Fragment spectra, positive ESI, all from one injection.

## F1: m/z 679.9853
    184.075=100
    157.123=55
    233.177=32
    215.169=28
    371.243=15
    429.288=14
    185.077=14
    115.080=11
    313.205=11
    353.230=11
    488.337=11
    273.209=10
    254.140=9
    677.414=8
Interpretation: Fragments with one fitting formula: 157.123 C9H17O2+. Formula: undetermined. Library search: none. Eluted at 9.8 min.

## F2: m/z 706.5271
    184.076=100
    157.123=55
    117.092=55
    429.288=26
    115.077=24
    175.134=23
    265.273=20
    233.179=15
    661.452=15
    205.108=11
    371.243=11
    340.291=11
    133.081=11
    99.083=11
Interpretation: Fragments with one fitting formula: 157.123 C9H17O2+, 117.092 C6H13O2+. Formula: undetermined. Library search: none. Eluted at 9.9 min.

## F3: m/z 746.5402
    157.124=100 (C9H17O2+)
    603.540=59
    233.176=37 (C12H25O4+)
    604.552=35
    605.552=31 (C39H73O4+)
    215.164=24 (C12H23O3+)
    371.241=24
    487.328=20 (C26H47O8+)
    117.093=17
    146.093=17
    234.182=15
    606.562=14
    115.078=14
    563.377=14
Interpretation: Ion formula probably C40H76NO11+. (p = 0.52). Eluted at 10.1 min.

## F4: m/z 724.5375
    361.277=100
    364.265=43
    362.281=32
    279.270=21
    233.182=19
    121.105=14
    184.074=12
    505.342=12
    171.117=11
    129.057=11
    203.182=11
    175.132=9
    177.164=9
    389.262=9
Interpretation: Fragments with one fitting formula: 171.117 C13H15+. Formula: undetermined. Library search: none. Eluted at 9.2 min.

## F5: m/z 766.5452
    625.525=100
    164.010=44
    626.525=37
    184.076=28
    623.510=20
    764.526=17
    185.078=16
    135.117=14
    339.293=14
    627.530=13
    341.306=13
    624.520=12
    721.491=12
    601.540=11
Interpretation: Losses from the precursor: C2H7N to 721.491. Fragments with one fitting formula: 135.117 C10H15+. Formula: undetermined. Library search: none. Eluted at 9.3 min.

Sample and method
Organism or sample type: Homo sapiens
Instrument: maXis
Run details: extract: methanol-water (4:1); method: positive ESI, C18 RP-UPLC, maXis Impact, 10 uL injection; clinical group: healthy; material: breast milk
Keywords: breast milk, GNPS, SEED CMI
